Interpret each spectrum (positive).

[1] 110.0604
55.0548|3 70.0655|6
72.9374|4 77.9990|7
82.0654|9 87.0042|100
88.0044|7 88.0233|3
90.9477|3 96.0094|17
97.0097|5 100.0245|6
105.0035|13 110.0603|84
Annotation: The ion is C6H8NO+. This scan alone may not settle the call. Much of the strong signal is not assigned to this ion. Observed at 2.7 min.

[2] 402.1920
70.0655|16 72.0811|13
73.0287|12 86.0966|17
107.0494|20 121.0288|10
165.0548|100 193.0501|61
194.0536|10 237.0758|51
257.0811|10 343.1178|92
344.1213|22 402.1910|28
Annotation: Neutral losses: C3H9N to 343.1178. Ion formula probably C22H28NO6+. This scan alone may not settle the call. Observed at 2.7 min.

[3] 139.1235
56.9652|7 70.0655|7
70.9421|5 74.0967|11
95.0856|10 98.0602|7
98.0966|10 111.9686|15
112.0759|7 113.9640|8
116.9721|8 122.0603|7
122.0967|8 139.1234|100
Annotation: Neutral losses: NH3 to 122.0967. Ion formula probably C8H15N2+. This spectrum alone may not be enough to confirm it. Observed at 2.7 min.

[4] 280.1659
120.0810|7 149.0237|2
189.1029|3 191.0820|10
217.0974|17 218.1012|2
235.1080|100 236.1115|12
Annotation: Neutral losses: C2H7N to 235.1080. Ion formula probably C14H22N3O3+. Observed at 2.8 min.

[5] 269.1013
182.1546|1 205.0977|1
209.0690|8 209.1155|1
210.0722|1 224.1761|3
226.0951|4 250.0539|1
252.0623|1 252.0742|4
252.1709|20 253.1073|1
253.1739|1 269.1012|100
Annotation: Neutral losses: NH3 to 252.0742, HNCO to 226.0951. The ion is C12H14N4NaO2+. Another ion of the same compound would help confirm this. Observed at 2.8 min.

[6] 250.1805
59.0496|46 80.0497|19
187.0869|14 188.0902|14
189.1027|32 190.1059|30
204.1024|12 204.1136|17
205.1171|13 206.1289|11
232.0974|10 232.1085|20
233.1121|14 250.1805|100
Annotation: The ion is C15H24NO2+. Observed at 2.8 min.

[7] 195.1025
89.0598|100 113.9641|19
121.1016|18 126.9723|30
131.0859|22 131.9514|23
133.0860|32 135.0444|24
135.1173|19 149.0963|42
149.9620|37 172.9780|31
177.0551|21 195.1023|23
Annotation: Neutral losses: CH2O2 to 149.0963, CH2O2 + H2O to 131.0859, C2H2O3 to 121.1016. Ion formula probably C11H15O3+. Another ion of the same compound would help confirm this. Observed at 2.8 min.

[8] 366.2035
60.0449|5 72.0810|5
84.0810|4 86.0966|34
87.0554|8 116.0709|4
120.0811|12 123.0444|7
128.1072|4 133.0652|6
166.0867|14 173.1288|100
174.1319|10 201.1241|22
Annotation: Main product ions: 201.1241 C9H17N2O3+, 173.1288 C8H17N2O2+, 86.0966 C5H12N+. [M+H]+ of C18H27N3O5; a weak lead is Ser-Leu-Phe, CC(C)CC(NC(=O)C(N)CO)C(=O)NC(Cc1ccccc1)C(=O)O or something close to it. Class: Polypeptides. Observed at 2.8 min.
Candidates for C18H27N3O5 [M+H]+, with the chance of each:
Ser-Leu-Phe, CC(C)CC(NC(=O)C(N)CO)C(=O)NC(Cc1ccccc1)C(=O)O 0.26
Ser-Ile-Phe, CCC(C)C(NC(=O)C(N)CO)C(=O)NC(Cc1ccccc1)C(=O)O 0.07
other 0.67

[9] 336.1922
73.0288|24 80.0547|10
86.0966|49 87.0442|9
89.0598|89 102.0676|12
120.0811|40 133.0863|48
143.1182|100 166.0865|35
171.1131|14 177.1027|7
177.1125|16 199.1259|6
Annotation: Assigned ions: 143.1182 C7H15N2O+, 86.0966 C5H12N+. [M+H]+ of C17H25N3O4; a weak lead is Gly-Leu-Phe, CC(C)CC(NC(=O)CN)C(=O)NC(Cc1ccccc1)C(=O)O or something close to it. Observed at 2.8 min.
Candidates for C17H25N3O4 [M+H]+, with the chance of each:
Gly-Leu-Phe, CC(C)CC(NC(=O)CN)C(=O)NC(Cc1ccccc1)C(=O)O 0.23
Gly-Ile-Phe, CCC(C)C(NC(=O)CN)C(=O)NC(Cc1ccccc1)C(=O)O 0.05
Leu-Gly-Phe, CC(C)CC(N)C(=O)NCC(=O)NC(Cc1ccccc1)C(=O)O 0.03
other 0.69

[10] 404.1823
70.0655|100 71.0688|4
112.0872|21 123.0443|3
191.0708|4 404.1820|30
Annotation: Fragments with one fitting formula: 112.0872 C5H10N3+, 70.0655 C4H8N+. Formula candidates: C20H26N3O6+ 0.87. Top candidate: [M+H]+ of C20H25N3O6. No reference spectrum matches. Observed at 2.8 min.

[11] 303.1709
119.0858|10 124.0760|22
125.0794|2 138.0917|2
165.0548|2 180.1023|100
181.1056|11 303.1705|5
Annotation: Fragment formulas: 180.1023 C10H14NO2+, 124.0760 C7H10NO+, 119.0858 C9H11+. Ion formula probably C17H23N2O3+. Observed at 2.8 min.

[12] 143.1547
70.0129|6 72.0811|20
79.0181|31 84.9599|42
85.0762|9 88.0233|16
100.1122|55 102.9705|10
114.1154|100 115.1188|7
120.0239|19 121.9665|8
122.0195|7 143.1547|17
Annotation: Ion C8H19N2+, likely [M+H]+ of C8H18N2; structure open. Observed at 2.9 min.

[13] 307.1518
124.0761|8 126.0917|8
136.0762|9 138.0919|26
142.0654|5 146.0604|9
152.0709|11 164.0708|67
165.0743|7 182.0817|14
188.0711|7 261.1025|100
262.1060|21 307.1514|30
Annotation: Fragments with one fitting formula: 138.0919 C8H12NO+, 136.0762 C8H10NO+, 126.0917 C7H12NO+, 124.0761 C7H10NO+. No confident formula. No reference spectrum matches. Observed at 2.9 min.

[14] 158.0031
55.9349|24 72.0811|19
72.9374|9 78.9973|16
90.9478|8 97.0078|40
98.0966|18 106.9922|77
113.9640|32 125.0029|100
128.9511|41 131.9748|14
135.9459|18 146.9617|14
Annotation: No confident formula. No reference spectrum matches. Observed at 2.9 min.

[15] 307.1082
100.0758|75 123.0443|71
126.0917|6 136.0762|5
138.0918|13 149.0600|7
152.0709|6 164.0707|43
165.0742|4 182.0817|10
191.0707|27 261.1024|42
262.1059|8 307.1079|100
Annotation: Neutral losses: CH2O2 to 261.1024. Main product ions: 261.1024 C17H13N2O+, 164.0707 C9H10NO2+, 123.0443 C7H7O2+. Ion formula probably C18H15N2O3+. Observed at 2.9 min.

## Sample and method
Organism: Homo sapiens
Acquired on: Q Exactive
Preparation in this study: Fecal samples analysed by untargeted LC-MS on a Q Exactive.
Material: feces
Clinical group: inflammatory bowel disease
Study: IBD Stool Samples Metabolomics
Tags: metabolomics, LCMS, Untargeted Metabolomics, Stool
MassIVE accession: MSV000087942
